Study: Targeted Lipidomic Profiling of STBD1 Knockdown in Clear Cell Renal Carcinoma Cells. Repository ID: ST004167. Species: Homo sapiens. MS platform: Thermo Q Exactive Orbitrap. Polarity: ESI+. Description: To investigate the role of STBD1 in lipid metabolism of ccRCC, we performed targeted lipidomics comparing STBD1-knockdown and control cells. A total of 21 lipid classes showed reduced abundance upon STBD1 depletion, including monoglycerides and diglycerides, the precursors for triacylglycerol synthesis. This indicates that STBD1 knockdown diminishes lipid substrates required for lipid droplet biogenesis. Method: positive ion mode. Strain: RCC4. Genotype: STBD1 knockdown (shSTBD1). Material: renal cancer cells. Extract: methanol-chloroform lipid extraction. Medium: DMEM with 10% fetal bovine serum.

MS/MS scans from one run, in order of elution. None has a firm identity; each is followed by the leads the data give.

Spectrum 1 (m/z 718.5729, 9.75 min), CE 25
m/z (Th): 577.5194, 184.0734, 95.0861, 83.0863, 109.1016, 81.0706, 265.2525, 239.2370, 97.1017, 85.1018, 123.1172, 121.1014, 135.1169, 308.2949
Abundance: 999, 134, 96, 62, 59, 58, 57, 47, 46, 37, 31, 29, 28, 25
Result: Tentative composition C40H81NO7P+. This scan alone may not settle the call. The spectrum may be mixed.

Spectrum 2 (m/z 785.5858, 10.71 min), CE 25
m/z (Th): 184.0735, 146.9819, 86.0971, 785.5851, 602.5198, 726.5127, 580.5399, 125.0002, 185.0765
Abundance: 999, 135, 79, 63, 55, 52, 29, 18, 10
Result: Tentative composition C42H84NNaO8P+. Class: Glycerophospholipids. What was isolated is the M+1 isotope of that ion. (p = 0.86) The spectrum may be mixed.

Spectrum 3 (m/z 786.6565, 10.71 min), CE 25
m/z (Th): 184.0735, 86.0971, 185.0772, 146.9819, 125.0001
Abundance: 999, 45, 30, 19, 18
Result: Probably SM 40:2;O2, C45H89N2O6P, as [M+H]+. What was isolated is the M+1 isotope of that ion. (p = 0.90) The spectrum may be mixed.

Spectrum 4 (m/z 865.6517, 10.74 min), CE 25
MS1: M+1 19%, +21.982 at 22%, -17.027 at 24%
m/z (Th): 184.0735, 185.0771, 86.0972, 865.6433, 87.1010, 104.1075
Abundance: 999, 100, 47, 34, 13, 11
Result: [M+H]+ of PC 42:5, C50H90NO8P. What was isolated is the M+1 isotope of that ion. (p = 0.93)

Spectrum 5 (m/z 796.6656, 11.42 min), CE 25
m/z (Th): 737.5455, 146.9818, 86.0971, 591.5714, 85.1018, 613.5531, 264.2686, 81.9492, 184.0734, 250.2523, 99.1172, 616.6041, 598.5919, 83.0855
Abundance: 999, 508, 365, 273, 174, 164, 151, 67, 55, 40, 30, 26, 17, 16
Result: Tentative composition C47H90NO8+. The spectrum may be mixed.

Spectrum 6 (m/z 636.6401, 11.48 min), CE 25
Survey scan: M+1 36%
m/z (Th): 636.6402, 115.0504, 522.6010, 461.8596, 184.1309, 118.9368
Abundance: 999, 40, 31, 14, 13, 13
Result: Tentative composition C40H82N3O2+. (p = 0.68).
Assigned peaks: 115.0504 = C4H7N2O2+; 522.6010 = C36H76N+; 636.6402 = precursor

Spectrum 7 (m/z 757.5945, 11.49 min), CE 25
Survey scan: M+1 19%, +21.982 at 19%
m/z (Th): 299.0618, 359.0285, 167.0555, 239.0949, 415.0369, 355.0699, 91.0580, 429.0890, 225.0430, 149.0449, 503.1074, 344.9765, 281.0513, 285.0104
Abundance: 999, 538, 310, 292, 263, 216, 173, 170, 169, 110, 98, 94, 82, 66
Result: Composition C43H83NO7P+; not identified further. What was isolated is the M+1 isotope of that ion.

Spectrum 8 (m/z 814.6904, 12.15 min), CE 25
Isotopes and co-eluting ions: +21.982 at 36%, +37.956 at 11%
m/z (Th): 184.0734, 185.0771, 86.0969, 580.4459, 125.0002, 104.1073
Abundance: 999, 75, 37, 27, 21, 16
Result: [M+H]+ of SM 42:2;O2, C47H93N2O6P. What was isolated is the M+1 isotope of that ion. (p = 0.93)

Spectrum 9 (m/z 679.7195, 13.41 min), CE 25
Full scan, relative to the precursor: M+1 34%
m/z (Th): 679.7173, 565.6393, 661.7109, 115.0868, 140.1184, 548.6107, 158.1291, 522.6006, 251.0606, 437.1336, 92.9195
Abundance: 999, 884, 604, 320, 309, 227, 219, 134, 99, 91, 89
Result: Reads as inorganic or metal-containing ion. (p = 0.80)

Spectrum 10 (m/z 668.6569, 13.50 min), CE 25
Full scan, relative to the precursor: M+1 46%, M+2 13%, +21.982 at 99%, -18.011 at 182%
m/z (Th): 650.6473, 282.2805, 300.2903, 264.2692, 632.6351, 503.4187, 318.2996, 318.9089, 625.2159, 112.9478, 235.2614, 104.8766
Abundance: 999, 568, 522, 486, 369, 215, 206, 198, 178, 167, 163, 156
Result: A weak lead: Cer 42:0;O3, C42H85NO4, [M+H]+. (p = 0.68).
Assigned peaks: 264.2692 = C18H34N+; 282.2805 = C18H36NO+; 300.2903 = C18H38NO2+; 650.6473 = C42H84NO3+ loss of H2O

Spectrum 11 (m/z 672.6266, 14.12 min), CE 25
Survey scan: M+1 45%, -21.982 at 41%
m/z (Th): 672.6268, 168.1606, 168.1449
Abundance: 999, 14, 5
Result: Composition C42H83NNaO3+; not identified further. Another ion of the same compound would help confirm this.

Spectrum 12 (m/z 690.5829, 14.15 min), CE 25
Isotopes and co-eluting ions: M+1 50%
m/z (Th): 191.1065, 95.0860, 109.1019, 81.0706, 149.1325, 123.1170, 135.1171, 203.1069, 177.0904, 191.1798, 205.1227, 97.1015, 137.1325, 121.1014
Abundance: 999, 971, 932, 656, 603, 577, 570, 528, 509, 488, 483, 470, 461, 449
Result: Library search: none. No formula scored well. By mass alone: 135.1171 C10H15+, 123.1170 C9H15+, 121.1014 C9H13+, 109.1019 C8H13+, 97.1015 C7H13+, 95.0860 C7H11+, 81.0706 C6H9+.

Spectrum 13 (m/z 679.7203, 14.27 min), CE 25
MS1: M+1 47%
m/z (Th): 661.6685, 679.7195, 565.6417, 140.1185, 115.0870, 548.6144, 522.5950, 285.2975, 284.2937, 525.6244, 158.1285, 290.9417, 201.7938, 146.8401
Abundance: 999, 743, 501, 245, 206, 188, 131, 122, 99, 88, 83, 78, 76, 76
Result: Reads as inorganic or metal-containing ion. (p = 0.65)

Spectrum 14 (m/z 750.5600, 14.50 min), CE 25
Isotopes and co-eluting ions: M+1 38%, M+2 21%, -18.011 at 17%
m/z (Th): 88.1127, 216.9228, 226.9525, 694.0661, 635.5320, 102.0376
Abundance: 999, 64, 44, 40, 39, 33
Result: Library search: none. Formula candidates: C46H76N3O3S+ (score 0.18, explains 67%). By mass alone: 88.1127 C5H14N+.

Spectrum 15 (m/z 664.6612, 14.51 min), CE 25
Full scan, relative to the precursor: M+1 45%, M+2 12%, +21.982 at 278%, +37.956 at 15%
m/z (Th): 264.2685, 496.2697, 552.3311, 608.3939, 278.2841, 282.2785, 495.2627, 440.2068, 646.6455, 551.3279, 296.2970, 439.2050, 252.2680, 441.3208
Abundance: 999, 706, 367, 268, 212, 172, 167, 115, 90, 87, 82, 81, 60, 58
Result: Tentative composition C43H86NO3+. Another ion of the same compound would help confirm this. Much of the strong signal is not assigned to this ion.

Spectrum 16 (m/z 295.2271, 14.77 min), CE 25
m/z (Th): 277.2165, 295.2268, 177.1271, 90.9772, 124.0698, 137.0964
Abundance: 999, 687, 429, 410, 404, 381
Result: C18H31O3+; most likely C18H30O3 as [M+H]+. No structure assigned. The spectrum may be mixed.

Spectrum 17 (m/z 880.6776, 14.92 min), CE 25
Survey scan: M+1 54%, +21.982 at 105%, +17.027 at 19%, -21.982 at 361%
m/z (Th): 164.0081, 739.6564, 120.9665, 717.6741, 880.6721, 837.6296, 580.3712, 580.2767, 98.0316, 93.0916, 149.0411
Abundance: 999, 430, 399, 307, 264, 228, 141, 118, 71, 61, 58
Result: Composition C49H96NNaO8P+; not identified further. Another ion of the same compound would help confirm this.

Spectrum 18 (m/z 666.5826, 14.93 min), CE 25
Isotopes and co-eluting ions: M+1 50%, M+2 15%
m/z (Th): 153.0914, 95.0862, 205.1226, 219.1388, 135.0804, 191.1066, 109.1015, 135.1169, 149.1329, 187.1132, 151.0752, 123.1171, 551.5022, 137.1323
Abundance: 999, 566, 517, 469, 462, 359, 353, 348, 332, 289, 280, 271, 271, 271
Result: Tentative composition C44H76NO3+. (p = 0.65).
Assigned peaks: 95.0862 = C7H11+; 109.1015 = C8H13+; 123.1171 = C9H15+; 135.0804 = C9H11O+; 135.1169 = C10H15+; 137.1323 = C10H17+; 149.1329 = C11H17+; 151.0752 = C9H11O2+; 153.0914 = C9H13O2+; 187.1132 = C13H15O+; 191.1066 = C12H15O2+; 205.1226 = C13H17O2+; 219.1388 = C14H19O2+
Structure candidates for C44H72O3 [M+NH4]+, most likely first: CCCCCCCCCCCCCCCC(=O)Oc1cc2c(c(C)c1C)OC(C)(CCC=C(C)CCC=C(C)CCC=C(C)C)CC2 (in silico) 14%; none of these 86%

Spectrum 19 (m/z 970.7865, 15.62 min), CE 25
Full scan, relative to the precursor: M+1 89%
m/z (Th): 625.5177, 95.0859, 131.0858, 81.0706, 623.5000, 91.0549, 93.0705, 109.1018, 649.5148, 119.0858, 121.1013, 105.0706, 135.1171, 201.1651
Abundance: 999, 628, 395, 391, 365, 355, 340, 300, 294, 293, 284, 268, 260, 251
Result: Composition C63H104NO6+; not identified further. Class: Glycerolipids. (p = 1.00).
Assigned peaks: 81.0706 = C6H9+; 91.0549 = C7H7+; 93.0705 = C7H9+; 95.0859 = C7H11+; 105.0706 = C8H9+; 109.1018 = C8H13+; 119.0858 = C9H11+; 121.1013 = C9H13+; 131.0858 = C10H11+; 135.1171 = C10H15+; 201.1651 = C15H21+

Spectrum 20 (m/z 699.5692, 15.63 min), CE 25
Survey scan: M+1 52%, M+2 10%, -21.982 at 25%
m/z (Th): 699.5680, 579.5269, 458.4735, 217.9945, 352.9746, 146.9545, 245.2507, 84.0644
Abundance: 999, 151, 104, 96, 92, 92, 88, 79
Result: Composition C46H76NaO3+; not identified further. Another ion of the same compound would help confirm this.

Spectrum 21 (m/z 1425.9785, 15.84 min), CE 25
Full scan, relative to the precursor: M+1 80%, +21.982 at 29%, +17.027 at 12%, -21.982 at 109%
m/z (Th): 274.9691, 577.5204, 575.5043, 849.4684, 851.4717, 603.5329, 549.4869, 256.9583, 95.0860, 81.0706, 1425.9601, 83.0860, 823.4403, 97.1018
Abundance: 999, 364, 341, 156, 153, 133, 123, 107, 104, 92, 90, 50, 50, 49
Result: A weak lead: CL 68:3, C77H144O17P2, [M+Na]+. Much of the strong signal is not assigned to this ion.

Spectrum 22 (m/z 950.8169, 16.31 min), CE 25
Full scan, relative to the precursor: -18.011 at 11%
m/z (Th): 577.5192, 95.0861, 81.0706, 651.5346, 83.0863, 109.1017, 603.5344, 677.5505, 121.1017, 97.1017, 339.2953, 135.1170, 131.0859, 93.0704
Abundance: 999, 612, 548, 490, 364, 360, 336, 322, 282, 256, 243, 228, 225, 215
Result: Composition C61H108NO6+; not identified further. Class: Glycerolipids. (p = 1.00).
Assigned peaks: 81.0706 = C6H9+; 83.0863 = C6H11+; 93.0704 = C7H9+; 95.0861 = C7H11+; 97.1017 = C7H13+; 109.1017 = C8H13+; 121.1017 = C9H13+; 131.0859 = C10H11+; 135.1170 = C10H15+

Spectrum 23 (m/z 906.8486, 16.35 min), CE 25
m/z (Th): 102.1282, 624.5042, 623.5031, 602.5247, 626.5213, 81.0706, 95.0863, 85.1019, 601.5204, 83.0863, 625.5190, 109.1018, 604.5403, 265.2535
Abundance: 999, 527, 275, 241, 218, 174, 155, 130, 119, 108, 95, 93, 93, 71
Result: Tentative composition C57H112NO6+. (p = 0.59) The spectrum may be mixed.
Assigned peaks: 81.0706 = C6H9+; 83.0863 = C6H11+; 85.1019 = C6H13+; 95.0863 = C7H11+; 109.1018 = C8H13+; 265.2535 = C18H33O+

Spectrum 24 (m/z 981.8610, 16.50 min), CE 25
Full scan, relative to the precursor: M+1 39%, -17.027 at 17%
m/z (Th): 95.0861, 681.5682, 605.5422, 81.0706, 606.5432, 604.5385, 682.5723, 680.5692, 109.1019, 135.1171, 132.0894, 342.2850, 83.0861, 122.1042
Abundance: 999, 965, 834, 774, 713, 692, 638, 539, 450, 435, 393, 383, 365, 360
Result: Tentative composition C62H113N2O6+. Another ion of the same compound would help confirm this. (p = 0.75).
Assigned peaks: 81.0706 = C6H9+; 83.0861 = C6H11+; 95.0861 = C7H11+; 109.1019 = C8H13+; 135.1171 = C10H15+; 605.5422 = C41H69N2O+

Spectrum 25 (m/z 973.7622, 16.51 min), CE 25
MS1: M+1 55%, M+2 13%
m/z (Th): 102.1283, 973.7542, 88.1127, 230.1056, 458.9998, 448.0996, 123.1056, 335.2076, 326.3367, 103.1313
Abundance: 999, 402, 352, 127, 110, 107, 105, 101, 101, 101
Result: Composition C61H106KO6+; not identified further. Another ion of the same compound would help confirm this. Much of the strong signal is not assigned to this ion.

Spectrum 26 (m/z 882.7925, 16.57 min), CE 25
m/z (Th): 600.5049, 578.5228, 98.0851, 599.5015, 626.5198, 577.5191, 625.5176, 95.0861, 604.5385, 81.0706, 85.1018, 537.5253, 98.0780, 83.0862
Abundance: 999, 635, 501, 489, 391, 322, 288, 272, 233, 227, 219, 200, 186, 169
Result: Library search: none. No formula scored well. By mass alone: 95.0861 C7H11+, 85.1018 C6H13+, 83.0862 C6H11+, 81.0706 C6H9+. The spectrum may be mixed.

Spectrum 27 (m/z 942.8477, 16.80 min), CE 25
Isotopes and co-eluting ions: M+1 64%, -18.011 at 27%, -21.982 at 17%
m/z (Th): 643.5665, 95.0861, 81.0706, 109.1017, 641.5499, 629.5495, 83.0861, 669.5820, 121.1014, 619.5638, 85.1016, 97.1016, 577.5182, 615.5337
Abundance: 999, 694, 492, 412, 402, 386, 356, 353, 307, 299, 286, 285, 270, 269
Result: Composition C60H112NO6+; not identified further. Class: Glycerolipids. (p = 0.99).
Assigned peaks: 81.0706 = C6H9+; 83.0861 = C6H11+; 85.1016 = C6H13+; 95.0861 = C7H11+; 97.1016 = C7H13+; 109.1017 = C8H13+; 121.1014 = C9H13+

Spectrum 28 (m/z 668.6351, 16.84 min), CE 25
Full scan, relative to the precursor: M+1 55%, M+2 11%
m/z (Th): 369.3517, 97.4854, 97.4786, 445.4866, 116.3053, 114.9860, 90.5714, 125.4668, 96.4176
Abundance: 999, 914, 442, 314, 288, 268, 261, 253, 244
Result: Tentative composition C45H82NO2+. Much of the strong signal is not assigned to this ion.

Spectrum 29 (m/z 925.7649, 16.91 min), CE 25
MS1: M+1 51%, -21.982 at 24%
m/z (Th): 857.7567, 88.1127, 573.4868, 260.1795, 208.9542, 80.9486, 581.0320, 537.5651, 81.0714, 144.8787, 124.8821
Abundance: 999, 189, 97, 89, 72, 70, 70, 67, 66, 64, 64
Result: Tentative composition C57H106KO6+. Another ion of the same compound would help confirm this.
